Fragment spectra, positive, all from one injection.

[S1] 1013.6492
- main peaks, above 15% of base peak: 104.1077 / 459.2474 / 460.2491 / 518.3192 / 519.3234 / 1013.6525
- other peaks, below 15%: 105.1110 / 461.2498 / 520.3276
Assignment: Ion formula C48H100N2NaO14P2+; adduct and structure open. RT = 7.8 min

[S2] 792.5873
- main peaks, above 15% of base peak: 184.0741 / 792.5907 [C46H83NO7P+ precursor]
- other peaks, below 15%: 121.1013 [C9H13+] / 146.9843 / 164.0071 / 185.0733 / 603.5295 / 605.5469 / 606.5568 / 649.5217 / 653.5432 / 780.5560 / 789.6832 / 790.5425
Assignment: C46H83NO7P+; most likely C46H82NO7P as [M+H]+. No structure assigned. Class: Glycerophospholipids. RT = 9.6 min

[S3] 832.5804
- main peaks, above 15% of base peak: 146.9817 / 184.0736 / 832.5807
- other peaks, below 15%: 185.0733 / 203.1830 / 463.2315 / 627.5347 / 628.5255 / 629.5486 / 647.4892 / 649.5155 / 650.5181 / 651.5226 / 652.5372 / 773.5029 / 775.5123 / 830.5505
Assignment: Ion formula probably C46H84NNaO8P+. Class: Glycerophospholipids. RT = 10.6 min

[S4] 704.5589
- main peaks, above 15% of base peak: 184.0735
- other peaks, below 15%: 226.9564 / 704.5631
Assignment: Likely the lipid PC O-31:1 (C39H78NO7P, [M+H]+). This scan alone may not settle the call. RT = 11.2 min

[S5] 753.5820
- main peaks, above 15% of base peak: 146.9832 / 184.0732 / 185.0793 / 239.2360 [C16H31O+] / 364.2589 / 389.3058 / 551.4972 / 570.5226 / 573.4856 / 749.5795 / 750.5925 / 753.5840 [C41H83N2NaO6P+ precursor]
- other peaks, below 15%: 95.0838 / 147.9832 / 441.2394 [C21H39NaO6P+] / 552.5166 / 571.5295 / 694.5260
Assignment: Ion formula probably C41H83N2NaO6P+. This ion alone may not settle the call. RT = 11.2 min

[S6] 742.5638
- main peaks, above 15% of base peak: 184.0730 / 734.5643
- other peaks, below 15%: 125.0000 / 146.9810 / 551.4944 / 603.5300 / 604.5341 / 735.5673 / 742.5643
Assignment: Ion formula probably C40H82NNaO7P+. This ion alone may not settle the call. RT = 11.5 min

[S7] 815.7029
- main peaks, above 15% of base peak: 184.0747 / 339.2906 / 340.2962 / 361.2751
- other peaks, below 15%: 185.0783 / 203.1802 [C15H23+] / 337.2747 / 341.2992 / 362.2798 / 363.2858 / 481.2327 / 623.5035 / 629.5491 / 811.6082 / 812.6100 / 813.6163 / 813.6864 / 815.7046 [C47H96N2O6P+ precursor]
Assignment: C47H96N2O6P+; most likely C47H95N2O6P as [M+H]+. No structure assigned. This scan alone may not settle the call. RT = 12.0 min

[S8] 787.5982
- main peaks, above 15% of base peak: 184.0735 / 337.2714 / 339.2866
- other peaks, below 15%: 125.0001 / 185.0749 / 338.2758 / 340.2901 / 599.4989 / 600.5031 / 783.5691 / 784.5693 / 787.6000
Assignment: Ion formula probably C44H85NO8P+. What was isolated is the M+1 isotope of that ion. RT = 12.1 min

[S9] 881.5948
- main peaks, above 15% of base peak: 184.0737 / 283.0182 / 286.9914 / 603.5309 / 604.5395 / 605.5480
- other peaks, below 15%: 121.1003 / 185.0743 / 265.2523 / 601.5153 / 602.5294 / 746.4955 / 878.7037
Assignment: Ion formula probably C45H87NO13P+. What was isolated is the M+1 isotope of that ion. RT = 12.4 min

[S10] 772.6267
- main peaks, above 15% of base peak: 184.0751 / 772.6265 [C44H87NO7P+ precursor]
- other peaks, below 15%: 125.0020 / 146.9838 / 185.0773 / 195.0047 [C5H8O6P+] / 313.2760 [C19H37O3+] / 339.2934 / 340.2929 / 459.2498 / 601.5241 / 629.5533 [C41H73O4+] / 760.5930 / 761.5963 / 768.5859 / 769.5023 / 770.5095 / 770.5897
Assignment: Tentatively the lipid PC O-36:2 (C44H86NO7P, [M+H]+). This scan alone may not settle the call. RT = 12.4 min

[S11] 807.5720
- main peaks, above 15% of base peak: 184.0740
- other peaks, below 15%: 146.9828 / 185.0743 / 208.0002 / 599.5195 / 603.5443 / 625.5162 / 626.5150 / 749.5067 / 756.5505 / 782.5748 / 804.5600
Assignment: Likely the lipid PC 38:6 (C46H80NO8P, [M+H]+). What was isolated is the M+1 isotope of that ion. RT = 12.6 min

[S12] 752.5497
- main peaks, above 15% of base peak: 146.9834 / 184.0748 / 313.2752 [C19H37O3+] / 339.2894 [C21H39O3+] / 613.5561 / 750.5262 / 752.5429
- other peaks, below 15%: 164.0101 [C4H7NO4P+] / 185.0803 / 237.2165 / 314.2741 / 341.3051 [C21H41O3+] / 551.5062 [C35H67O4+] / 563.5051 [C36H67O4+] / 564.5012 [C35H66NO4+] / 611.5356 / 697.4731 / 748.6041
Assignment: Ion formula probably C43H79NO7P+. Class: Glycerophospholipids. This scan alone may not settle the call. RT = 12.6 min

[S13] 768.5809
- main peaks, above 15% of base peak: 146.9834 / 184.0740 / 313.2721 [C19H37O3+] / 339.2902 [C21H39O3+] / 760.5839
- other peaks, below 15%: 185.0742 / 186.0803 / 195.0015 / 311.2530 / 314.2715 [C18H36NO3+] / 459.2434 / 599.5005 [C39H67O4+] / 713.5153 / 731.5308 / 752.5437 / 756.5497 / 757.5536 / 761.5761
Assignment: Tentatively the lipid PC O-36:4 (C44H82NO7P, [M+H]+). This scan alone may not settle the call. RT = 12.8 min

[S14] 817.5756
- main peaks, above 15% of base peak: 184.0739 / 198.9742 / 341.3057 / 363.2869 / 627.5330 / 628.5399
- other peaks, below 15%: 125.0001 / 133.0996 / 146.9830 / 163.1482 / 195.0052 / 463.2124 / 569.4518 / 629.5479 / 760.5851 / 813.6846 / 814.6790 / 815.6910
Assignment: Tentatively the lipid PC 36:3;O2 (C44H82NO10P, [M+H]+). What was isolated is the M+1 isotope of that ion. RT = 12.9 min

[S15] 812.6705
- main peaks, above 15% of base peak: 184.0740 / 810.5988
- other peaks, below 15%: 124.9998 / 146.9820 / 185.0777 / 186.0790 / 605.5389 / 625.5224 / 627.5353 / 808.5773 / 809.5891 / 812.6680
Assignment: Tentatively the lipid SM 42:3;O2 (C47H91N2O6P, [M+H]+). What was isolated is the M+1 isotope of that ion. RT = 13.0 min

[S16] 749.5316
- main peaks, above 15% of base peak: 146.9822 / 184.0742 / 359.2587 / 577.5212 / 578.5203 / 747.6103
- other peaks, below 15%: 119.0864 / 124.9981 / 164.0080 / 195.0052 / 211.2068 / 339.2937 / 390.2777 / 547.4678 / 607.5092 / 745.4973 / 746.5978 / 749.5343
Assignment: No formula scored well. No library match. RT = 13.0 min

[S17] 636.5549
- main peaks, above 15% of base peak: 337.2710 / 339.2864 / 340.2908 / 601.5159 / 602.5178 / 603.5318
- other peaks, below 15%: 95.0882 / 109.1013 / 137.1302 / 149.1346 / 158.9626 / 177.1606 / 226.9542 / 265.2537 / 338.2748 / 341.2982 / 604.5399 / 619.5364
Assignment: Ion formula C39H74NO5+; adduct and structure open. RT = 13.4 min

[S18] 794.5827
- main peaks, above 15% of base peak: 184.0727 / 195.0027 / 339.2863 / 341.3031 [C21H41O3+] / 603.5309 / 604.5367 / 655.5693 / 792.4897
- other peaks, below 15%: 135.1167 [C10H15+] / 167.9768 / 198.9735 / 203.1733 / 226.9495 / 265.2538 [C18H33O+] / 340.2898 / 342.3043 / 605.5338 / 656.5705 [C39H79NO4P+]
Assignment: Ion formula probably C42H85NO10P+. RT = 13.5 min

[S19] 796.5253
- main peaks, above 15% of base peak: 184.0728 / 195.0022 / 339.2880 / 340.2909 / 341.3018 / 796.5191 [C45H76NNaO7P+ precursor]
- other peaks, below 15%: 109.0993 / 146.9808 / 185.9913 [C4H6NNaO4P+] / 342.3079 / 461.2626 / 603.5331 / 604.5378 / 605.5441 / 655.5652 / 741.5131 / 793.5062 / 794.5992
Assignment: Ion formula probably C45H76NNaO7P+. This ion alone may not settle the call. RT = 13.7 min

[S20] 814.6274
- main peaks, above 15% of base peak: 184.0741 / 810.5993 / 811.6007 / 812.6089
- other peaks, below 15%: 125.0016 / 146.9826 / 185.0792 / 200.9510 / 208.0001 [C5H7NO6P+] / 267.2765 / 605.5531 [C39H73O4+] / 627.5337 / 629.5470 [C41H73O4+] / 760.5829 [C42H83NO8P+] / 809.6015 / 811.5228 / 812.5362 / 814.6270 [C46H89NO8P+ precursor]
Assignment: C46H89NO8P+; most likely C46H88NO8P as [M+H]+. No structure assigned. Class: Glycerophospholipids. This scan alone may not settle the call. RT = 14.1 min

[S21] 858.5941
- main peaks, above 15% of base peak: 184.0728 / 769.4709 / 856.4956 / 858.5984 [C50H85NO8P+ precursor]
- other peaks, below 15%: 132.0027 / 185.0781 / 207.9979 / 226.9523 / 283.0140 [C15H8O4P+] / 770.4788 / 771.4783 / 778.5425 [C44H77NO8P+] / 782.5453 [C47H77NO6P+] / 790.5275 / 810.6029 / 854.5652 / 855.5776 / 856.7086
Assignment: Likely the lipid PC 42:8 (C50H84NO8P, [M+H]+). RT = 14.2 min

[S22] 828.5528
- main peaks, above 15% of base peak: 146.9818 / 184.0741 / 645.4835 / 646.4892 / 828.5527 [C46H80NNaO8P+ precursor]
- other peaks, below 15%: 185.0762 / 208.0044 / 226.9453 / 623.5012 / 624.4932 / 647.4930 / 760.4832 / 769.4807 [C43H71NaO8P+] / 825.5414
Assignment: Ion formula probably C46H80NNaO8P+. Class: Glycerophospholipids. RT = 14.3 min

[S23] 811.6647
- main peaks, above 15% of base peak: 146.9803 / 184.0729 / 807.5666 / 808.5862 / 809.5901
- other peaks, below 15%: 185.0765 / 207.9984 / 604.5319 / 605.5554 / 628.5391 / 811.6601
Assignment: C47H92N2O6P+; most likely C47H91N2O6P as [M+H]+. No structure assigned. RT = 15.2 min

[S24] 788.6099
- main peaks, above 15% of base peak: 184.0737 / 786.5968 / 788.6099 [C44H87NO8P+ precursor]
- other peaks, below 15%: 125.0001 / 185.0750 / 605.5515 [C39H73O4+]
Assignment: C44H87NO8P+; most likely C44H86NO8P as [M+H]+. No structure assigned. This scan alone may not settle the call. RT = 15.3 min

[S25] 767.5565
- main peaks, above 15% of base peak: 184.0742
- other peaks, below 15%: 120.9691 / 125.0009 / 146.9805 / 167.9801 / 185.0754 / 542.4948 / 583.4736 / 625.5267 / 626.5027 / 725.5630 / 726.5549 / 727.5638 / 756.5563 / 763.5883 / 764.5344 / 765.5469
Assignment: Tentatively the lipid PC 32:0;O2 (C40H80NO10P, [M+H]+). What was isolated is the M+1 isotope of that ion. RT = 15.6 min

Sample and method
Organism or sample type: Homo sapiens
Acquired on: maXis
Extract: ethyl acetate:methanol:water 2:2:1
Clinical group: cystic fibrosis
Material: lung tissue
Title: Cystic Fibrosis Human lung tissue
Tags: cystic fibrosis, human tissue, lung
Accession: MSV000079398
